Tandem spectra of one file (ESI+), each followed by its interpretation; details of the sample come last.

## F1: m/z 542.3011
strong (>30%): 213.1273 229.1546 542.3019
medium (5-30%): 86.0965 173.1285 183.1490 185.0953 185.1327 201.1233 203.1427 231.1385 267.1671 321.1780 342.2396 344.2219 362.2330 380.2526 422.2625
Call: Composition C24H45N3NaO9+; not identified further. A better scan would help confirm this. Eluted at 180 s.
Fragment ions: m/z 542.3019 C24H45N3NaO9+ (precursor) | m/z 380.2526 C18H35N3NaO4+ (C6H10O5 lost) | m/z 362.2330 C21H32NO4+ (C3H13N2NaO5 lost) | m/z 321.1780 C15H26N2NaO4+ | m/z 267.1671 C12H24N2NaO3+ | m/z 231.1385 C15H19O2+ | m/z 229.1546 C11H21N2O3+ | m/z 213.1273 C15H17O+ | m/z 203.1427 C14H19O+ | m/z 201.1233 C9H17N2O3+ | m/z 185.1327 C14H17+ | m/z 185.0953 C13H13O+ | m/z 183.1490 C10H19N2O+ | m/z 173.1285 C8H17N2O2+ | m/z 86.0965 C5H12N+

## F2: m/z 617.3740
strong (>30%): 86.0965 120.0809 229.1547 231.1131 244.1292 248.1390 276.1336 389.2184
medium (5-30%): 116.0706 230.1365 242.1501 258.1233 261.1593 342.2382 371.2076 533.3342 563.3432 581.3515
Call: Losses from the precursor: 2 H2O to 581.3515, 3 H2O to 563.3432. Fragments with one fitting formula: 120.0809 C8H10N+, 116.0706 C5H10NO2+, 86.0965 C5H12N+. Commonly read as 120.0809 (phenylalanine immonium), 86.0965 (leucine or isoleucine immonium), though other structures fit. Eluted at 182 s.

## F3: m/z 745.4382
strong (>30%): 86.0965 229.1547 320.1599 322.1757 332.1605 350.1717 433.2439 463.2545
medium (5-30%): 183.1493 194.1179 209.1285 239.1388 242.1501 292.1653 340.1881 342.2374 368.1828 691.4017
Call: Fragments with one fitting formula: 86.0965 C5H12N+. Commonly read as 86.0965 (leucine or isoleucine immonium), though other structures fit. Eluted at 173 s.

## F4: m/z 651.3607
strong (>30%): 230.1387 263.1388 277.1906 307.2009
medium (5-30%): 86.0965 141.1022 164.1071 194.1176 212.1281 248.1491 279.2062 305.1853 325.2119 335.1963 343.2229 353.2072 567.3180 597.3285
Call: C32H51N4O10+; most likely C32H50N4O10 as [M+H]+. No structure assigned. A better scan would help confirm this. Eluted at 177 s.
Fragment ions: m/z 597.3285 C32H45N4O7+ (3 H2O lost) | m/z 353.2072 C18H29N2O5+ | m/z 343.2229 C17H31N2O5+ | m/z 335.1963 C18H27N2O4+ | m/z 325.2119 C17H29N2O4+ | m/z 307.2009 C17H27N2O3+ | m/z 305.1853 C17H25N2O3+ | m/z 279.2062 C16H27N2O2+ | m/z 277.1906 C16H25N2O2+ | m/z 263.1388 C14H19N2O3+ | m/z 248.1491 C11H22NO5+ | m/z 230.1387 C11H20NO4+ | m/z 212.1281 C11H18NO3+ | m/z 194.1176 C11H16NO2+ | m/z 164.1071 C10H14NO+ | m/z 141.1022 C7H13N2O+ | m/z 86.0965 C5H12N+

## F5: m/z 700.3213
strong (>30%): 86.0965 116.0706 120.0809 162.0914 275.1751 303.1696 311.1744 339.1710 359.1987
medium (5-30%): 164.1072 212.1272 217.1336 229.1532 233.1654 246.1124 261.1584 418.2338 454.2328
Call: Fragments with one fitting formula: 120.0809 C8H10N+, 116.0706 C5H10NO2+, 86.0965 C5H12N+. Commonly read as 120.0809 (phenylalanine immonium), 86.0965 (leucine or isoleucine immonium), though other structures fit. Eluted at 181 s.

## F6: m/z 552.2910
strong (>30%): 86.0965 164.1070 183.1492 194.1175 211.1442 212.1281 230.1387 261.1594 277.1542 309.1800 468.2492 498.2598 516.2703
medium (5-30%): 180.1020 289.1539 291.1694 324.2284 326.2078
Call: Tentative composition C27H42N3O9+. Eluted at 172 s.
Fragment ions: m/z 516.2703 C27H38N3O7+ (2 H2O lost) | m/z 498.2598 C27H36N3O6+ (3 H2O lost) | m/z 468.2492 C26H34N3O5+ (CH8O4 lost) | m/z 326.2078 C16H28N3O4+ | m/z 324.2284 C17H30N3O3+ | m/z 309.1800 C16H25N2O4+ | m/z 291.1694 C16H23N2O3+ | m/z 289.1539 C16H21N2O3+ | m/z 277.1542 C15H21N2O3+ | m/z 261.1594 C15H21N2O2+ | m/z 230.1387 C11H20NO4+ | m/z 212.1281 C11H18NO3+ | m/z 211.1442 C11H19N2O2+ | m/z 194.1175 C11H16NO2+ | m/z 183.1492 C10H19N2O+ | m/z 180.1020 C10H14NO2+ | m/z 164.1070 C10H14NO+ | m/z 86.0965 C5H12N+

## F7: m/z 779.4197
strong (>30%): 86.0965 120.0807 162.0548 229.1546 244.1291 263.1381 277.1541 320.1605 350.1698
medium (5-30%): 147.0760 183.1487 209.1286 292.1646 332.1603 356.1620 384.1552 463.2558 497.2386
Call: Fragments with one fitting formula: 147.0760 C5H11N2O3+, 120.0807 C8H10N+, 86.0965 C5H12N+. Commonly read as 120.0807 (phenylalanine immonium), 86.0965 (leucine or isoleucine immonium), though other structures fit. Eluted at 178 s.

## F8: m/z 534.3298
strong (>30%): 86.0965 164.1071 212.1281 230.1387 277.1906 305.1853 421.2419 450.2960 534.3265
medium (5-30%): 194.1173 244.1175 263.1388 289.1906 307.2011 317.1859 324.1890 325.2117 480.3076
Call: C25H45N5NaO6+; most likely C25H45N5O6 as [M+Na]+. No structure assigned. A better scan would help confirm this. Eluted at 183 s.
Fragment ions: m/z 534.3265 C25H45N5NaO6+ (precursor) | m/z 212.1281 C11H18NO3+ | m/z 194.1173 C11H16NO2+ | m/z 164.1071 C10H14NO+ | m/z 86.0965 C5H12N+

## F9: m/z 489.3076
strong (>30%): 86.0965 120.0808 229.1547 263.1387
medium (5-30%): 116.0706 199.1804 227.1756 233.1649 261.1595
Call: Tentative composition C26H41N4O5+. Eluted at 178 s.
Fragment ions: m/z 263.1387 C14H19N2O3+ | m/z 261.1595 C15H21N2O2+ | m/z 233.1649 C14H21N2O+ | m/z 229.1547 C11H21N2O3+ | m/z 227.1756 C12H23N2O2+ | m/z 199.1804 C11H23N2O+ | m/z 120.0808 C8H10N+ | m/z 116.0706 C5H10NO2+ | m/z 86.0965 C5H12N+

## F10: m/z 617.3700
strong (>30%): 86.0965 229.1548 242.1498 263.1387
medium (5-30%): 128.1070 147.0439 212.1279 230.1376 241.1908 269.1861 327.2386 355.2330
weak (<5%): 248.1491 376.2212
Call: C31H49N6O7+; most likely C31H48N6O7 as [M+H]+. No structure assigned. A better scan would help confirm this. Eluted at 194 s.
Fragment ions: m/z 355.2330 C17H31N4O4+ | m/z 327.2386 C16H31N4O3+ | m/z 269.1861 C14H25N2O3+ | m/z 263.1387 C14H19N2O3+ | m/z 242.1498 C11H20N3O3+ | m/z 241.1908 C13H25N2O2+ | m/z 230.1376 C11H20NO4+ | m/z 229.1548 C11H21N2O3+ | m/z 212.1279 C11H18NO3+ | m/z 147.0439 C9H7O2+ | m/z 128.1070 C7H14NO+ | m/z 86.0965 C5H12N+

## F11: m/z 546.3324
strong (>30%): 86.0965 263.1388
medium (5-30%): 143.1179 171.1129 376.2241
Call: C28H44N5O6+; most likely C28H43N5O6 as [M+H]+. No structure assigned. Eluted at 194 s.
Fragment ions: m/z 376.2241 C20H30N3O4+ (C8H14N2O2 lost) | m/z 263.1388 C14H19N2O3+ | m/z 171.1129 C8H15N2O2+ | m/z 143.1179 C7H15N2O+ | m/z 86.0965 C5H12N+

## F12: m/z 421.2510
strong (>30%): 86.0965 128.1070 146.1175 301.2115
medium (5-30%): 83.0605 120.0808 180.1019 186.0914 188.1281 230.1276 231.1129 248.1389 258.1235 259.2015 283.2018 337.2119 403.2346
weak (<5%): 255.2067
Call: Fragments with one fitting formula: 120.0808 C8H10N+, 86.0965 C5H12N+, 83.0605 C4H7N2+. Commonly read as 120.0808 (phenylalanine immonium), 86.0965 (leucine or isoleucine immonium), though other structures fit. Eluted at 173 s.

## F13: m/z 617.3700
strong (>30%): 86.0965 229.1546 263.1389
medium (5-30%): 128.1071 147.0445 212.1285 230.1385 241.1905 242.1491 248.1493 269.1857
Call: Tentative composition C31H49N6O7+. A better scan would help confirm this. Eluted at 195 s.
Fragment ions: m/z 269.1857 C14H25N2O3+ | m/z 263.1389 C14H19N2O3+ | m/z 242.1491 C11H20N3O3+ | m/z 241.1905 C13H25N2O2+ | m/z 229.1546 C11H21N2O3+ | m/z 212.1285 C11H18NO3+ | m/z 147.0445 C9H7O2+ | m/z 128.1071 C7H14NO+ | m/z 86.0965 C5H12N+

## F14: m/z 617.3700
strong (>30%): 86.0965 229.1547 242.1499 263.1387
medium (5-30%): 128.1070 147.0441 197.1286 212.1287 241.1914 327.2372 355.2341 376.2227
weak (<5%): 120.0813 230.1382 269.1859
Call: C31H49N6O7+; most likely C31H48N6O7 as [M+H]+. No structure assigned. A better scan would help confirm this. Eluted at 193 s.
Fragment ions: m/z 376.2227 C20H30N3O4+ | m/z 355.2341 C17H31N4O4+ | m/z 269.1859 C14H25N2O3+ | m/z 263.1387 C14H19N2O3+ | m/z 242.1499 C11H20N3O3+ | m/z 241.1914 C13H25N2O2+ | m/z 230.1382 C11H20NO4+ | m/z 229.1547 C11H21N2O3+ | m/z 212.1287 C11H18NO3+ | m/z 197.1286 C10H17N2O2+ | m/z 147.0441 C9H7O2+ | m/z 128.1070 C7H14NO+ | m/z 120.0813 C8H10N+ | m/z 86.0965 C5H12N+

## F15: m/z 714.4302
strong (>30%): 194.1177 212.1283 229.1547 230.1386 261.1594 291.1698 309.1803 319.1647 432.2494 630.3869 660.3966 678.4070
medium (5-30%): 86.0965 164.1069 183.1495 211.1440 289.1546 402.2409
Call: Losses from the precursor: 2 H2O to 678.4070, 3 H2O to 660.3966. Fragments with one fitting formula: 86.0965 C5H12N+. Commonly read as 86.0965 (leucine or isoleucine immonium), though other structures fit. Tentative formulas, best first: C39H60N3O9+ 0.09. Eluted at 177 s.

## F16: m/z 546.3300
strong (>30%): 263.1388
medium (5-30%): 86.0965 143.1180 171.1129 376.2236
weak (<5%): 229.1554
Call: C28H44N5O6+; most likely C28H43N5O6 as [M+H]+. No structure assigned. Eluted at 192 s.
Fragment ions: m/z 376.2236 C20H30N3O4+ (C8H14N2O2 lost) | m/z 263.1388 C14H19N2O3+ | m/z 229.1554 C11H21N2O3+ | m/z 171.1129 C8H15N2O2+ | m/z 143.1180 C7H15N2O+ | m/z 86.0965 C5H12N+

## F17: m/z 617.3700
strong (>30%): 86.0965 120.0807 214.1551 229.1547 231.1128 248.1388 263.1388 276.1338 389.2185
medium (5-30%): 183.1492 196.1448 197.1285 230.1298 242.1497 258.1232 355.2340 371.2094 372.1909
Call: Tentative composition C31H49N6O7+. A better scan would help confirm this. Eluted at 183 s.
Fragment ions: m/z 389.2185 C20H29N4O4+ | m/z 372.1909 C20H26N3O4+ | m/z 371.2094 C20H27N4O3+ | m/z 355.2340 C17H31N4O4+ | m/z 276.1338 C14H18N3O3+ | m/z 263.1388 C14H19N2O3+ | m/z 258.1232 C14H16N3O2+ | m/z 248.1388 C13H18N3O2+ | m/z 242.1497 C11H20N3O3+ | m/z 231.1128 C13H15N2O2+ | m/z 230.1298 C13H16N3O+ | m/z 229.1547 C11H21N2O3+ | m/z 214.1551 C10H20N3O2+ | m/z 197.1285 C10H17N2O2+ | m/z 196.1448 C10H18N3O+ | m/z 183.1492 C10H19N2O+ | m/z 120.0807 C8H10N+ | m/z 86.0965 C5H12N+

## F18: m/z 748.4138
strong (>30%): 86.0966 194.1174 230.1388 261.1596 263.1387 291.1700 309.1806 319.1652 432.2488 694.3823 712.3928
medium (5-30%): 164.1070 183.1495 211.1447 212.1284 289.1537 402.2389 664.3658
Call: Losses from the precursor: 2 H2O to 712.3928, 3 H2O to 694.3823. Fragments with one fitting formula: 86.0966 C5H12N+. Commonly read as 86.0966 (leucine or isoleucine immonium), though other structures fit. Eluted at 191 s.

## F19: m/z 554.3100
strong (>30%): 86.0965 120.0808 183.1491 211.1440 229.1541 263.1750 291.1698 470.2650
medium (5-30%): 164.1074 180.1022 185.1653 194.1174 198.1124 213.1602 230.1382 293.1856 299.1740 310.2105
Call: Fragments with one fitting formula: 120.0808 C8H10N+, 86.0965 C5H12N+. Commonly read as 120.0808 (phenylalanine immonium), 86.0965 (leucine or isoleucine immonium), though other structures fit. Eluted at 183 s.

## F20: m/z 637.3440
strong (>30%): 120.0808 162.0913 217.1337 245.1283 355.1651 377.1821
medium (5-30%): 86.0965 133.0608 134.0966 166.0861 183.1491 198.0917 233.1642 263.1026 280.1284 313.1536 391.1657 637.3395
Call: Fragments with one fitting formula: 134.0966 C9H12N+, 120.0808 C8H10N+, 86.0965 C5H12N+. Commonly read as 120.0808 (phenylalanine immonium), 86.0965 (leucine or isoleucine immonium), though other structures fit. Eluted at 173 s.

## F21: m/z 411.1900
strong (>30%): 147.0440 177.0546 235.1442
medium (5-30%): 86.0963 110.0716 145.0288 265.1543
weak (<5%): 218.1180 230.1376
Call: [M+H]+ of C23H26N2O5, probably COc1cc(C=CC(=O)NCCCCNC(=O)C=Cc2ccc(O)cc2)ccc1O. Eluted at 185 s.
Candidates for C23H26N2O5 [M+H]+, with the chance of each: COc1cc(C=CC(=O)NCCCCNC(=O)C=Cc2ccc(O)cc2)ccc1O, p=71% | Coumaroyl feruloylputrescine, COc1cc(C=CC(=O)N(CCCCN)C(=O)C=Cc2ccc(O)cc2)ccc1O, p=4% | none of these, p=25%
Fragment ions: m/z 265.1543 C14H21N2O3+ (C9H6O2 lost) | m/z 235.1442 C13H19N2O2+ (*NCCCCNC(=O)C=Cc1ccc(O)cc1) | m/z 230.1376 C11H20NO4+ (C12H7NO lost) | m/z 218.1180 C13H16NO2+ (*CCCCNC(=O)C=Cc1ccc(O)cc1) | m/z 177.0546 C10H9O3+ feruloyl acylium | m/z 147.0440 C9H7O2+ coumaroyl acylium | m/z 145.0288 C9H5O2+ | m/z 86.0963 C5H12N+

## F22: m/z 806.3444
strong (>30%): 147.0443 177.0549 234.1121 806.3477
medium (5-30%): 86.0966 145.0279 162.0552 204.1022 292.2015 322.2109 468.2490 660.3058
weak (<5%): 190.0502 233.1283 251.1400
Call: C42H52N3O13+; most likely C42H51N3O13 as [M+H]+. No structure assigned. Eluted at 172 s.
Fragment ions: m/z 806.3477 C42H52N3O13+ (precursor) | m/z 468.2490 C26H34N3O5+ | m/z 322.2109 C17H28N3O3+ | m/z 292.2015 C16H26N3O2+ | m/z 251.1400 C13H19N2O3+ | m/z 234.1121 C13H16NO3+ | m/z 233.1283 C13H17N2O2+ | m/z 204.1022 C12H14NO2+ | m/z 190.0502 C10H8NO3+ | m/z 177.0549 C10H9O3+ | m/z 162.0552 C9H8NO2+ | m/z 147.0443 C9H7O2+ | m/z 145.0279 C9H5O2+ | m/z 86.0966 C5H12N+

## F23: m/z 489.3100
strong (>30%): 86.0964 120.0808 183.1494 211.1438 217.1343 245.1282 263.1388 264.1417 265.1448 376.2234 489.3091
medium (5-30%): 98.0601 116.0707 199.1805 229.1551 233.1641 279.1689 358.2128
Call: C26H41N4O5+; most likely C26H40N4O5 as [M+H]+. No structure assigned. A better scan would help confirm this. Eluted at 190 s.
Candidates for C26H40N4O5 [M+H]+, with the chance of each: CCC(C)C(N)C(=O)NC(Cc1ccccc1)C(=O)NC(C(=O)N1CCCC1C(=O)O)C(C)CC (in silico), p=7% | CCC(C)C(N)C(=O)NC(Cc1ccccc1)C(=O)NC(CC(C)C)C(=O)N1CCCC1C(=O)O (in silico), p=3% | none of these, p=90%
Fragment ions: m/z 489.3091 C26H41N4O5+ (precursor) | m/z 376.2234 C20H30N3O4+ (C6H11NO lost) | m/z 358.2128 C20H28N3O3+ (C6H13NO2 lost) | m/z 279.1689 C15H23N2O3+ | m/z 263.1388 C14H19N2O3+ | m/z 245.1282 C14H17N2O2+ | m/z 233.1641 C14H21N2O+ | m/z 229.1551 C11H21N2O3+ | m/z 217.1343 C13H17N2O+ | m/z 211.1438 C11H19N2O2+ | m/z 199.1805 C11H23N2O+ | m/z 183.1494 C10H19N2O+ | m/z 120.0808 C8H10N+ | m/z 116.0707 C5H10NO2+ | m/z 98.0601 C5H8NO+ | m/z 86.0964 C5H12N+

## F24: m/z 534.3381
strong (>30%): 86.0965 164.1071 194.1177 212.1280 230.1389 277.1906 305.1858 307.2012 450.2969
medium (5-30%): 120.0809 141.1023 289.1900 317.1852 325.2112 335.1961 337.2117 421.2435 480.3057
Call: Losses from the precursor: 3 H2O to 480.3057. Fragments with one fitting formula: 120.0809 C8H10N+, 86.0965 C5H12N+. Commonly read as 86.0965 (leucine or isoleucine immonium), though other structures fit. Eluted at 185 s.

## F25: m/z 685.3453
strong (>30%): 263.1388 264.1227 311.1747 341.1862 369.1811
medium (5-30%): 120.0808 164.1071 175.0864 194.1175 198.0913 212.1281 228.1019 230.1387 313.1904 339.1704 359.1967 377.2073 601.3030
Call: Fragments with one fitting formula: 120.0808 C8H10N+. Eluted at 183 s.

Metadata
Source: Zea mays
Mass spectrometer: Q-Exactive
Study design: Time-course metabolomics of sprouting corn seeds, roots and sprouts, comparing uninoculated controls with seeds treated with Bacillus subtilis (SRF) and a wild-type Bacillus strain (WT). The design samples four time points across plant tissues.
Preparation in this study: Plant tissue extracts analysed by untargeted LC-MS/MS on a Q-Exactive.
Sample metadata: time: time point T3; treatment: uninoculated control; material: seed
Title: Corn Time Laps II
MassIVE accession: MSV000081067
